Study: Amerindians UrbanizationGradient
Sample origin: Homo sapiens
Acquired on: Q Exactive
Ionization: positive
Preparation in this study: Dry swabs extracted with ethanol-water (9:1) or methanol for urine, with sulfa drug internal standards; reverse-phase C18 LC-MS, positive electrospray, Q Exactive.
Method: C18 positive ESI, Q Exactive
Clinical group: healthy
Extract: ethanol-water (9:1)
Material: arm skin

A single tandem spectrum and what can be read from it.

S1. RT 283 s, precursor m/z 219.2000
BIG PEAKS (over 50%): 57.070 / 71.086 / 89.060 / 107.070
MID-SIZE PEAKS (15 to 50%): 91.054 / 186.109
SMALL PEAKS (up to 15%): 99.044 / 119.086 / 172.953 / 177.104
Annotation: No confident match or formula.
